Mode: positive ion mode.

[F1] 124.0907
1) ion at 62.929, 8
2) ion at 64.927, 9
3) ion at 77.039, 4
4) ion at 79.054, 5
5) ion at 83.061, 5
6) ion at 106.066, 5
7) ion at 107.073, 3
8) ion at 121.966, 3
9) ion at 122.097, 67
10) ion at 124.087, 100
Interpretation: Not annotated. Elutes at 24.3 min.

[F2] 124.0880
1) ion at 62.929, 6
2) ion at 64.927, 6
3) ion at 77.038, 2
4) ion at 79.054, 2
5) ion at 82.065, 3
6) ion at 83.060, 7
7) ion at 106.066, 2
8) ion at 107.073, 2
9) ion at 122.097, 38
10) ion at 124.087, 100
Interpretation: Low-mass fragments fit 83.060 C4H7N2+, 82.065 C5H8N+, 79.054 C6H7+. Elutes at 22.8 min.

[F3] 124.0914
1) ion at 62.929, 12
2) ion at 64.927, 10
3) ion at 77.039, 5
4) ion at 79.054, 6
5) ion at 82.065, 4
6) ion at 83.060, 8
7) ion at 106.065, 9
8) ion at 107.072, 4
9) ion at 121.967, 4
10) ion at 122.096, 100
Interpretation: Unassigned. Elutes at 24.1 min.

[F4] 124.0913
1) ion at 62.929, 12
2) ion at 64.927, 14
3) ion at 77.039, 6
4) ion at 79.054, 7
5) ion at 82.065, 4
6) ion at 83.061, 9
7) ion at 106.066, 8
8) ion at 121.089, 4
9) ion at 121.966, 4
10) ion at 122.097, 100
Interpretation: No annotation. Elutes at 23.8 min.

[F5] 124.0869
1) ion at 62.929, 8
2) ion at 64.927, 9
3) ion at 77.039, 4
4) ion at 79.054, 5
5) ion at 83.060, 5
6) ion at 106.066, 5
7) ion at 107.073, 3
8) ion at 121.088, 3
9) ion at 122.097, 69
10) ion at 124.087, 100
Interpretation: Best ion formula, uncertain: C6H10N3+. Elutes at 24.2 min.

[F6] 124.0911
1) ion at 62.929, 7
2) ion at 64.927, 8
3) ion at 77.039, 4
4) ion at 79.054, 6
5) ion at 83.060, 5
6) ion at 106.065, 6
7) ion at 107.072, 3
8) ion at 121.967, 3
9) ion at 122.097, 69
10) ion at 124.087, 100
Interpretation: Unknown. Elutes at 23.8 min.

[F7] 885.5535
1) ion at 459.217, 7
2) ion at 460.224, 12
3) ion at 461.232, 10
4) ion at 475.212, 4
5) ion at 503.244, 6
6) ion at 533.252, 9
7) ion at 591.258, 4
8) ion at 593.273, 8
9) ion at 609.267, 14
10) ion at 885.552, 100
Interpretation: Ion C55H73N4O6+, likely [M+H]+ of C55H72N4O6; structure open. A better scan would help confirm this. Elutes at 23.8 min.
Peaks:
  885.552 C55H73N4O6+ precursor
  533.252 C30H35N3O6+•
  461.232 C29H33O5+
  460.224 C27H30N3O4+
  459.217 C29H31O5+

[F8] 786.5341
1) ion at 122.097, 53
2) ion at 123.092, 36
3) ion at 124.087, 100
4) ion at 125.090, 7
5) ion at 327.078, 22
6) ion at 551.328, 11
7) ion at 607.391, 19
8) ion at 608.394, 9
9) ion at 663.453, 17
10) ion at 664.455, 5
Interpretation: Low-mass fragments fit 124.087 C6H10N3+, 123.092 C7H11N2+, 122.097 C8H12N+. Elutes at 24.3 min.

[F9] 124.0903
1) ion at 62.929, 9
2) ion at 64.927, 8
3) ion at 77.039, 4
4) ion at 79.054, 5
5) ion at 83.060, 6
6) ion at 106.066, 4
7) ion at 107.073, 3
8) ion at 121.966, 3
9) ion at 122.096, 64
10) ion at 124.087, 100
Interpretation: No confident match or formula. Elutes at 23.9 min.

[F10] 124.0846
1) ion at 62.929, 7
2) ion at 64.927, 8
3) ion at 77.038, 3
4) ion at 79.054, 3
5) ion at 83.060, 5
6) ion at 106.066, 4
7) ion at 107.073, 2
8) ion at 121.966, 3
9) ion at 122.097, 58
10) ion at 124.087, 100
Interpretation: No annotation. Elutes at 23.9 min.

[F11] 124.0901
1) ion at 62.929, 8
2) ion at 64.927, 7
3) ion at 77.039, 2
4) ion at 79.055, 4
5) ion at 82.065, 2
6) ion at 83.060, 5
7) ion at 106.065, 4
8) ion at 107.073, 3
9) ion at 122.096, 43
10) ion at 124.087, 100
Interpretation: Low-mass fragments fit 79.055 C6H7+. Elutes at 22.8 min.

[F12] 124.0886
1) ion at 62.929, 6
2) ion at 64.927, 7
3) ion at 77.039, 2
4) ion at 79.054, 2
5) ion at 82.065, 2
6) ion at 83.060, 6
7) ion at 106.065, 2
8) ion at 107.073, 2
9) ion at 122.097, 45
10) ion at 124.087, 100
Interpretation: Low-mass fragments fit 83.060 C4H7N2+, 79.054 C6H7+. Elutes at 23.5 min.

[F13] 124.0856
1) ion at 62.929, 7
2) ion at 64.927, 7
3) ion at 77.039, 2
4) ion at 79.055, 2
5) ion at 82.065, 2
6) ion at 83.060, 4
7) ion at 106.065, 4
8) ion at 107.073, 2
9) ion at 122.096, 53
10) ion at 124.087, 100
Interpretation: Low-mass fragments fit 83.060 C4H7N2+. Elutes at 23.8 min.

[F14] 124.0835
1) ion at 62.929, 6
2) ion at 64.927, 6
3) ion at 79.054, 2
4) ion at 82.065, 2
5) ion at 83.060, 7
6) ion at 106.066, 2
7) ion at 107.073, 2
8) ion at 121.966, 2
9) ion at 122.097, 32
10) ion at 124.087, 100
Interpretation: Unassigned. Elutes at 22.7 min.

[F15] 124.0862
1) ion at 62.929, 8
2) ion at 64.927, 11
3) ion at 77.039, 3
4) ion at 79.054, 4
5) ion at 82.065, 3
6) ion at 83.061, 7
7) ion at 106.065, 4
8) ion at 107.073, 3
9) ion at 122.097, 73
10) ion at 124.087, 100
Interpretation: Low-mass fragments fit 83.061 C4H7N2+, 79.054 C6H7+. Elutes at 23.9 min.

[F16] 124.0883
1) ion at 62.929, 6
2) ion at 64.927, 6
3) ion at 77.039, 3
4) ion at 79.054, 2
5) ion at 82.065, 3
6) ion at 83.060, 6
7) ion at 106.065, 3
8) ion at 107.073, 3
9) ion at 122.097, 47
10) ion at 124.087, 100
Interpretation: Low-mass fragments fit 83.060 C4H7N2+, 82.065 C5H8N+, 77.039 C6H5+. Elutes at 23.4 min.

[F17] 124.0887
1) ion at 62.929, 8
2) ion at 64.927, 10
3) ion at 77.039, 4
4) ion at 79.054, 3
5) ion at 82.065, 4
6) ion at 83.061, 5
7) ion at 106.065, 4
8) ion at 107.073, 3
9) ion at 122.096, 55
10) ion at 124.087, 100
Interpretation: Low-mass fragments fit 83.061 C4H7N2+, 82.065 C5H8N+, 79.054 C6H7+, 77.039 C6H5+. Elutes at 23.3 min.

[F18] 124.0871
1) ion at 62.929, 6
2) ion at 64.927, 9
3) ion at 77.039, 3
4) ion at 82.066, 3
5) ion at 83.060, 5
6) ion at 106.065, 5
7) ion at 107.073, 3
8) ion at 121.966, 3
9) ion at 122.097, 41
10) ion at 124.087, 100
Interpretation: Best ion formula, uncertain: C6H10N3+. Elutes at 23.1 min.

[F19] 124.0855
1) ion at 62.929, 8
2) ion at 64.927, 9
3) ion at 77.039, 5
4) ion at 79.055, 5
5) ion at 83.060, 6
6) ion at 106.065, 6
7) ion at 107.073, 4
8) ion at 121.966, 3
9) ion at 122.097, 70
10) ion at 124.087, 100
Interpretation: Low-mass fragments fit 83.060 C4H7N2+, 79.055 C6H7+, 77.039 C6H5+. Elutes at 23.7 min.

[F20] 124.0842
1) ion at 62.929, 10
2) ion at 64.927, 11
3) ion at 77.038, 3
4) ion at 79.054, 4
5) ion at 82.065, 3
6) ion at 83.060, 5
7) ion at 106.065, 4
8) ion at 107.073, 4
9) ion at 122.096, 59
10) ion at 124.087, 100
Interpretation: Unassigned. Elutes at 23.3 min.

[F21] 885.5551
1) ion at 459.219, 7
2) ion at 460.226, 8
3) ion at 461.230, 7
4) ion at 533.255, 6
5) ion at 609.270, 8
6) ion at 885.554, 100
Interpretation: Ion C55H73N4O6+, likely [M+H]+ of C55H72N4O6; structure open. A better scan would help confirm this. Elutes at 23.8 min.
Peaks:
  885.554 C55H73N4O6+ precursor
  609.270 C35H37N4O6+
  533.255 C33H33N4O3+
  461.230 C27H31N3O4+•
  459.219 C30H27N4O+

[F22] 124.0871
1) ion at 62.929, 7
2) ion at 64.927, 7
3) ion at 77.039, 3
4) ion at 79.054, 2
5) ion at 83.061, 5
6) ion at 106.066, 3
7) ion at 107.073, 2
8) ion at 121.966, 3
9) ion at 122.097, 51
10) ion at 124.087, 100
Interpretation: Best ion formula, uncertain: C6H10N3+. Elutes at 23.6 min.

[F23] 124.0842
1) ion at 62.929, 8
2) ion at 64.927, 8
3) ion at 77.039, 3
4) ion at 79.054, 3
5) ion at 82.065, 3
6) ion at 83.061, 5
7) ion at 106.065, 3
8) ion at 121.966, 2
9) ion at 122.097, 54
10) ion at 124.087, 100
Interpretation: Unassigned. Elutes at 23.0 min.

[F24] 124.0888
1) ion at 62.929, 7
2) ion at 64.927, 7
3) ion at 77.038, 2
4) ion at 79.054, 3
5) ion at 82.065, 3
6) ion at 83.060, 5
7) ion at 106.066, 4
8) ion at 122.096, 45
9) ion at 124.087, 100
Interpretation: Low-mass fragments fit 83.060 C4H7N2+, 82.065 C5H8N+, 79.054 C6H7+. Elutes at 22.7 min.

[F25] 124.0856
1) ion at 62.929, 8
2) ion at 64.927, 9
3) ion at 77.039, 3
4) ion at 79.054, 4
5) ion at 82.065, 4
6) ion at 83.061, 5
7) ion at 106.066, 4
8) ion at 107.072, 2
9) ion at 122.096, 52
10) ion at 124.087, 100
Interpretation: Low-mass fragments fit 83.061 C4H7N2+, 82.065 C5H8N+, 79.054 C6H7+, 77.039 C6H5+. Elutes at 23.1 min.

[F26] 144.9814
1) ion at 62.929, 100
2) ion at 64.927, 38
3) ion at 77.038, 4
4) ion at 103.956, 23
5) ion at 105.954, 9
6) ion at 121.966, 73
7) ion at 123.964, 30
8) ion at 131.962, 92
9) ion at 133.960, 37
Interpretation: Likely inorganic or metal-containing ion. Elutes at 23.6 min.

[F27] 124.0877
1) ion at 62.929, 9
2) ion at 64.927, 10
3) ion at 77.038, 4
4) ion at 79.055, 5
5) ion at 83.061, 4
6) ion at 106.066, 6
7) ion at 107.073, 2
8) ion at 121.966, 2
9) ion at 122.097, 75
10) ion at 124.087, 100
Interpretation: Best ion formula, uncertain: C6H10N3+. Elutes at 23.7 min.

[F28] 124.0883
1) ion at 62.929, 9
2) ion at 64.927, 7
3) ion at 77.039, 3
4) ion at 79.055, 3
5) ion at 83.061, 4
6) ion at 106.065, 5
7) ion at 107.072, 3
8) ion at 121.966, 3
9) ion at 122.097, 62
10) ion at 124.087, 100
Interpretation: Low-mass fragments fit 83.061 C4H7N2+, 79.055 C6H7+. Elutes at 24.2 min.

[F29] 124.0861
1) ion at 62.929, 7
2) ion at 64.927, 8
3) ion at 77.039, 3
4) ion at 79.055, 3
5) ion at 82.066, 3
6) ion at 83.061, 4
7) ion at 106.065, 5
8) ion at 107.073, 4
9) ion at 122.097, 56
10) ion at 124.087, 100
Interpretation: Low-mass fragments fit 83.061 C4H7N2+, 82.066 C5H8N+, 77.039 C6H5+. Elutes at 23.5 min.

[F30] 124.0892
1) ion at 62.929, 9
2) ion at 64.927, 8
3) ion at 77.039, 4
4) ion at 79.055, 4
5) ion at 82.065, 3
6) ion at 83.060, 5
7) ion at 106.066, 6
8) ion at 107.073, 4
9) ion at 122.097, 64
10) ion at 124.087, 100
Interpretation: Low-mass fragments fit 79.055 C6H7+. Elutes at 24.2 min.

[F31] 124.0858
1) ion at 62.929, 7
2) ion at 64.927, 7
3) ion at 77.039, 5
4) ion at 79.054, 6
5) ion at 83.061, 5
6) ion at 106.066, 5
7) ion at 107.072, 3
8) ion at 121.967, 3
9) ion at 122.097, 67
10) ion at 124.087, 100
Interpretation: Low-mass fragments fit 83.061 C4H7N2+, 79.054 C6H7+, 77.039 C6H5+. Elutes at 24.2 min.

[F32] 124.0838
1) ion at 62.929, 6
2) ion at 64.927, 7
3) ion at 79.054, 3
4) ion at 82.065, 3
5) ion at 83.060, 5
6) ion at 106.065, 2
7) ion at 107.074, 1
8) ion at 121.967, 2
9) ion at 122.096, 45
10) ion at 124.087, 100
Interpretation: No confident match or formula. Elutes at 22.9 min.

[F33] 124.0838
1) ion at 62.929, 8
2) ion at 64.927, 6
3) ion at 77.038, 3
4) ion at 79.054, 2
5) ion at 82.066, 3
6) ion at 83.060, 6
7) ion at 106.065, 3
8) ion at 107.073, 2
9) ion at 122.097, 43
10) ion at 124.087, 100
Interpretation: Unassigned. Elutes at 22.7 min.

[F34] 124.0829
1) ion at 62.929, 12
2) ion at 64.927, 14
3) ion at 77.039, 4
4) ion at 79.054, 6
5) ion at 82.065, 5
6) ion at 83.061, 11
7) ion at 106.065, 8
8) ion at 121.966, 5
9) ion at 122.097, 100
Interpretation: Not annotated. Elutes at 23.0 min.

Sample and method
Source: Pseudo-nitzschia multistriata
MS platform: Bruker Daltonics maXis series
Study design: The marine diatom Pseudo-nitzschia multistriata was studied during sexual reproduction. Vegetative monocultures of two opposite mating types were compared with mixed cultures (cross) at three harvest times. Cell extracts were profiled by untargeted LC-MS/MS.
Sample: material: cell pellet endo-metabolites; medium: artificial sea water
Project: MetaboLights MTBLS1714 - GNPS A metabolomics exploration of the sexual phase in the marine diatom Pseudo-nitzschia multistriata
Keywords: GNPS Metabolomics MetaboLights
